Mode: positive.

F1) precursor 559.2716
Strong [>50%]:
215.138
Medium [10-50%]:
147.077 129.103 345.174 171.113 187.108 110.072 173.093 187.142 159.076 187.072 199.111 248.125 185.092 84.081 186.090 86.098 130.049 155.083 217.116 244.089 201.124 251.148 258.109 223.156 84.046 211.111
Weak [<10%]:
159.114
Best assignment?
Ion C23H39N6O10+, likely [M+H]+ of C23H38N6O10; structure open. This scan alone may not settle the call. Elutes at 185 s.
Fragment ions: 84.046 C4H6NO+ | 84.081 C5H10N+ | 110.072 C5H8N3+ | 129.103 C6H13N2O+ | 147.077 C5H11N2O3+ | 159.076 C6H11N2O3+ | 159.114 C7H15N2O2+ | 171.113 C8H15N2O2+ | 173.093 C7H13N2O3+ | 185.092 C8H13N2O3+ | 187.072 C7H11N2O4+ | 187.108 C8H15N2O3+ | 199.111 C14H15O+ | 201.124 C9H17N2O3+ | 211.111 C13H13N3+• | 248.125 C9H18N3O5+ | 251.148 C7H19N6O4+ | 258.109 C10H16N3O5+ | 345.174 C9H25N6O8+

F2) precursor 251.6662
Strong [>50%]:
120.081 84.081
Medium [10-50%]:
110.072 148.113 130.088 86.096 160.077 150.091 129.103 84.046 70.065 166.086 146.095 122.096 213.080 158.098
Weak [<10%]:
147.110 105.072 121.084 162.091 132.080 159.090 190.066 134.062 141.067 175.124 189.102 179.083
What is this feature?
No confident formula. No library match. Elutes at 174 s.

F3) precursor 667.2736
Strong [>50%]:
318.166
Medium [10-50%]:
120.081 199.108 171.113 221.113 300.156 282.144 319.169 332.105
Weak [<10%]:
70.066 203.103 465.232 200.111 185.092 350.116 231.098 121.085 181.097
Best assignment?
Low-mass fragments fit 120.081 C8H10N+, 70.066 C4H8N+. Often a marker: 120.081 (phenylalanine immonium); isomers are possible. No confident formula. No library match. Elutes at 214 s.

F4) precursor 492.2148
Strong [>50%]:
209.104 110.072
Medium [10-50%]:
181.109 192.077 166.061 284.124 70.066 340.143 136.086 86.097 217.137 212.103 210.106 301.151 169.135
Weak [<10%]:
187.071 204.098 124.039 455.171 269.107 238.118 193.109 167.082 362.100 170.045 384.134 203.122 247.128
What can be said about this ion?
Low-mass fragments fit 169.135 C9H17N2O+, 86.097 C5H12N+, 70.066 C4H8N+. Often a marker: 86.097 (leucine or isoleucine immonium), 70.066 (proline immonium); isomers are possible. No confident formula. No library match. Elutes at 199 s.

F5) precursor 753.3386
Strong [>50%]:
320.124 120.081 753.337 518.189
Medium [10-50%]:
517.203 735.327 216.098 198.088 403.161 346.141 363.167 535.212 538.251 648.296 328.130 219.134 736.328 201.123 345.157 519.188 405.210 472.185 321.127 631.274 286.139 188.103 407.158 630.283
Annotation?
Precursor loses H2O to 735.327. Low-mass fragments fit 120.081 C8H10N+. Often a marker: 120.081 (phenylalanine immonium); isomers are possible. No confident formula. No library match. Elutes at 212 s.

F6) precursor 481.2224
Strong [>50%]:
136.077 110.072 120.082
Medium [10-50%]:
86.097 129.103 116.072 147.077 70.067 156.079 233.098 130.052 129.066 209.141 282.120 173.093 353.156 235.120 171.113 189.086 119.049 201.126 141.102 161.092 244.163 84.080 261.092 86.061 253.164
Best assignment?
Low-mass fragments fit 161.092 C6H13N2O3+, 136.077 C8H10NO+, 129.103 C6H13N2O+, 129.066 C5H9N2O2+, 120.082 C8H10N+, 116.072 C5H10NO2+, 86.097 C5H12N+, 86.061 C4H8NO+, 84.080 C5H10N+. Often a marker: 136.077 (tyrosine immonium), 120.082 (phenylalanine immonium), 86.097 (leucine or isoleucine immonium); isomers are possible. No confident formula. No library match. Elutes at 185 s.

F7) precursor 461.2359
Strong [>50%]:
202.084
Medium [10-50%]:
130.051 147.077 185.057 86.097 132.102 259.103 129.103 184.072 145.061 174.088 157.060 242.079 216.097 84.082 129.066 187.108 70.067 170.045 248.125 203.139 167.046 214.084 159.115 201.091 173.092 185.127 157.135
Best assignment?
Low-mass fragments fit 173.092 C7H13N2O3+, 157.135 C8H17N2O+, 145.061 C5H9N2O3+, 130.051 C5H8NO3+, 129.066 C5H9N2O2+, 86.097 C5H12N+, 84.082 C5H10N+. Often a marker: 84.082 (lysine or pipecolate immonium); isomers are possible. No confident formula. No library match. Elutes at 175 s.

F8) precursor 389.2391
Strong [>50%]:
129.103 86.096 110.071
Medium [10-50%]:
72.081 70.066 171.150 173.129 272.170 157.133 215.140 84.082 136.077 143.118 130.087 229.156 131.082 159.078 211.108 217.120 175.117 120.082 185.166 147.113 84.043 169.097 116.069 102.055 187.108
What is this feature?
Ion C17H33N4O6+, likely [M+H]+ of C17H32N4O6; structure open. This scan alone may not settle the call. Elutes at 189 s.
Fragment ions: 70.066 C4H8N+ | 72.081 C4H10N+ | 84.082 C5H10N+ | 86.096 C5H12N+ | 102.055 C4H8NO2+ | 110.071 C5H8N3+ | 120.082 C8H10N+ | 129.103 C6H13N2O+ | 130.087 C6H12NO2+ | 131.082 C5H11N2O2+ | 143.118 C7H15N2O+ | 147.113 C6H15N2O2+ | 157.133 C8H17N2O+ | 159.078 C6H11N2O3+ | 169.097 C8H13N2O2+ | 171.150 C9H19N2O+ | 173.129 C8H17N2O2+ | 185.166 C10H21N2O+ | 187.108 C8H15N2O3+ | 211.108 C10H15N2O3+ | 215.140 C10H19N2O3+ | 217.120 C9H17N2O4+ | 229.156 C11H21N2O3+

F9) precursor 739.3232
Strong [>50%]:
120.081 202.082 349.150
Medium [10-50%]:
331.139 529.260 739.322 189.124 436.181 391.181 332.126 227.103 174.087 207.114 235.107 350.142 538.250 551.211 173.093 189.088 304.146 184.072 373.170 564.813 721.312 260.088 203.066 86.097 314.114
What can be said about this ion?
Precursor loses H2O to 721.312. Low-mass fragments fit 174.087 C6H12N3O3+, 120.081 C8H10N+, 86.097 C5H12N+. Often a marker: 120.081 (phenylalanine immonium); isomers are possible. No confident formula. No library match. Elutes at 219 s.

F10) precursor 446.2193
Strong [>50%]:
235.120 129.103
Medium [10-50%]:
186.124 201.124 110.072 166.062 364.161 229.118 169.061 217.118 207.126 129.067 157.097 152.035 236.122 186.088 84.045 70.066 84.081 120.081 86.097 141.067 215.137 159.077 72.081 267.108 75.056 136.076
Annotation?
Low-mass fragments fit 120.081 C8H10N+, 86.097 C5H12N+, 84.081 C5H10N+, 84.045 C4H6NO+, 75.056 C2H7N2O+, 72.081 C4H10N+, 70.066 C4H8N+. Often a marker: 84.081 (lysine or pipecolate immonium), 84.045 (glutamate or glutamine fragment), 70.066 (proline immonium); isomers are possible. Candidate ion formulas, none certain: C25H28N5O3+ (score 0.16, explains 91%). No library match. Elutes at 187 s.

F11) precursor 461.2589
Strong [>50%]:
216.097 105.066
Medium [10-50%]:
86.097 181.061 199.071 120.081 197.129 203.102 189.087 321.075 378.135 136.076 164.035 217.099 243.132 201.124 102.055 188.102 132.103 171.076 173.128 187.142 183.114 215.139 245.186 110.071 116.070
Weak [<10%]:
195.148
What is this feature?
Low-mass fragments fit 132.103 C6H14NO2+, 120.081 C8H10N+, 105.066 C3H9N2O2+, 102.055 C4H8NO2+, 86.097 C5H12N+. Often a marker: 120.081 (phenylalanine immonium), 86.097 (leucine or isoleucine immonium); isomers are possible. No confident formula. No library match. Elutes at 206 s.

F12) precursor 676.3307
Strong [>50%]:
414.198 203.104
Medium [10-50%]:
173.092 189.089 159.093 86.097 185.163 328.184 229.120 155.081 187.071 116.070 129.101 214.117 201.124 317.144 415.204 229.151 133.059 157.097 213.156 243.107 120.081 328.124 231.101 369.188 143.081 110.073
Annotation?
Ion C31H46N7O10+, likely [M+H]+ of C31H45N7O10; structure open. This scan alone may not settle the call. Elutes at 208 s.
Structure candidates for C31H45N7O10 [M+H]+, most likely first: CC(C)C(N)C(=O)NC(C(=O)NC(Cc1c[nH]c2ccccc12)C(=O)NC(CO)C(=O)N1CCCC1C(=O)NC(CO)C(=O)O)C(C)O (in silico) 18% | not listed 82%
Fragment ions: 86.097 C5H12N+ | 120.081 C8H10N+ | 155.081 C7H11N2O2+ | 157.097 C7H13N2O2+ | 159.093 C10H11N2+ | 173.092 C7H13N2O3+ | 187.071 C7H11N2O4+ | 201.124 C9H17N2O3+ | 214.117 C7H14N6O2+• | 231.101 C10H11N6O+ | 328.184 C10H26N5O7+

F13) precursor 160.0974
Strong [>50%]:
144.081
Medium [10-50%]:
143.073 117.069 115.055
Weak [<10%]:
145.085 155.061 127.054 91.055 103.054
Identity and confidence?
Composition C7H14NO3+; not identified further. Much of the strong signal is not assigned to this ion. Elutes at 175 s.

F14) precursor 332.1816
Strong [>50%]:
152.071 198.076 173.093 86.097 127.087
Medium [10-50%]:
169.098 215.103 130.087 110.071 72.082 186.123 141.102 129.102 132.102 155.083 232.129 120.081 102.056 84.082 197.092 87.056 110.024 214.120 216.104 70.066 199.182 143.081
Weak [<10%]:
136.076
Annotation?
Ion C14H26N3O6+, likely [M+H]+ of C14H25N3O6; structure open. Elutes at 182 s.
Fragment ions: 72.082 C4H10N+ | 86.097 C5H12N+ | 87.056 C3H7N2O+ | 102.056 C4H8NO2+ | 110.024 C5H4NO2+ | 110.071 C5H8N3+ | 120.081 C8H10N+ | 127.087 C6H11N2O+ | 129.102 C6H13N2O+ | 130.087 C6H12NO2+ | 132.102 C6H14NO2+ | 136.076 C8H10NO+ | 141.102 C7H13N2O+ | 143.081 C6H11N2O2+ | 152.071 C8H10NO2+ | 155.083 C7H11N2O2+ | 169.098 C8H13N2O2+ | 173.093 C7H13N2O3+ | 197.092 C9H13N2O3+ | 198.076 C9H12NO4+ | 199.182 C11H23N2O+ | 214.120 C9H16N3O3+ | 215.103 C9H15N2O4+ | 232.129 C9H18N3O4+

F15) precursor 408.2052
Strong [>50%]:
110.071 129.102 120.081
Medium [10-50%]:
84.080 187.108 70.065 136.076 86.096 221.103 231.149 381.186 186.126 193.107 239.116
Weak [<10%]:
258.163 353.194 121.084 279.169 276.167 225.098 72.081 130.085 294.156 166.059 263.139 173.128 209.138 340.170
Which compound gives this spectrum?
Low-mass fragments fit 120.081 C8H10N+, 86.096 C5H12N+, 84.080 C5H10N+, 72.081 C4H10N+, 70.065 C4H8N+. Often a marker: 120.081 (phenylalanine immonium), 86.096 (leucine or isoleucine immonium), 84.080 (lysine or pipecolate immonium); isomers are possible. No confident formula. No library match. Elutes at 200 s.

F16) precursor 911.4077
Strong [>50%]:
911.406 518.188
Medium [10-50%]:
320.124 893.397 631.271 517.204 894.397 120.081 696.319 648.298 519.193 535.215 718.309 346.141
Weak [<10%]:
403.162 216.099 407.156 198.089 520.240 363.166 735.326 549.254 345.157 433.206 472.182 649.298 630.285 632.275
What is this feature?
Precursor loses H2O to 893.397. Low-mass fragments fit 120.081 C8H10N+. Often a marker: 120.081 (phenylalanine immonium); isomers are possible. No confident formula. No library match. Elutes at 215 s.

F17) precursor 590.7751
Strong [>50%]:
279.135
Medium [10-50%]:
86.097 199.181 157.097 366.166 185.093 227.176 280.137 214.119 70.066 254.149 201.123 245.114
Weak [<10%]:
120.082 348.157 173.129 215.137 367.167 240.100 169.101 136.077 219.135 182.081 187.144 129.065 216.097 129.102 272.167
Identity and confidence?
Low-mass fragments fit 136.077 C8H10NO+, 120.082 C8H10N+, 86.097 C5H12N+, 70.066 C4H8N+. Often a marker: 86.097 (leucine or isoleucine immonium); isomers are possible. No confident formula. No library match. Elutes at 223 s.

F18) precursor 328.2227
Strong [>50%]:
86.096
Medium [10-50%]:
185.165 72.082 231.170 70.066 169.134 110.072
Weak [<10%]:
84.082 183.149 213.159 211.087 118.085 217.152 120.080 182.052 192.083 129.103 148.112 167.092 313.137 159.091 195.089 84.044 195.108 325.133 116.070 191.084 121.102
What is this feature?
Ion C16H30N3O4+, likely [M+H]+ of C16H29N3O4; structure open. Elutes at 205 s.
Structure candidates for C16H29N3O4 [M+H]+, most likely first: Leu-Val-Pro, CC(C)CC(N)C(=O)NC(C(=O)N1CCCC1C(=O)O)C(C)C 16% | Val-Ile-Pro, CCC(C)C(NC(=O)C(N)C(C)C)C(=O)N1CCCC1C(=O)O 12% | Ile-Val-Pro, CCC(C)C(N)C(=O)NC(C(=O)N1CCCC1C(=O)O)C(C)C 12% | Val-Leu-Pro, CC(C)CC(NC(=O)C(N)C(C)C)C(=O)N1CCCC1C(=O)O 9% | not listed 51%
Fragment ions: 70.066 C4H8N+ | 72.082 C4H10N+ | 84.044 C4H6NO+ | 84.082 C5H10N+ | 86.096 C5H12N+ | 110.072 C5H8N3+ | 116.070 C5H10NO2+ | 121.102 C9H13+ | 129.103 C6H13N2O+ | 148.112 C10H14N+ | 169.134 C9H17N2O+ | 185.165 C10H21N2O+ | 213.159 C11H21N2O2+ | 231.170 C11H23N2O3+ loss of C5H7NO

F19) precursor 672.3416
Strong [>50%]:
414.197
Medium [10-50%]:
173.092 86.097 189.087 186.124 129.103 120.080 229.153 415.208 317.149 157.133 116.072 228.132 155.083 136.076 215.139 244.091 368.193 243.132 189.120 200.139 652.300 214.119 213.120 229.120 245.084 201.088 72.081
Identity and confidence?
Low-mass fragments fit 173.092 C7H13N2O3+, 116.072 C5H10NO2+, 86.097 C5H12N+, 72.081 C4H10N+. Often a marker: 86.097 (leucine or isoleucine immonium); isomers are possible. No confident formula. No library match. Elutes at 211 s.

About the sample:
Organism or sample type: Acinonyx jubatus
MS platform: maXis
Study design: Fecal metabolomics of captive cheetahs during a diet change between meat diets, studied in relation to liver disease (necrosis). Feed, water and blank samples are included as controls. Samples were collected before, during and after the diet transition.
Material: feces
Health: healthy
Method: C18 positive ESI maXis
Time: Pre-transition
Treatment: diet change to new meat diet
Study: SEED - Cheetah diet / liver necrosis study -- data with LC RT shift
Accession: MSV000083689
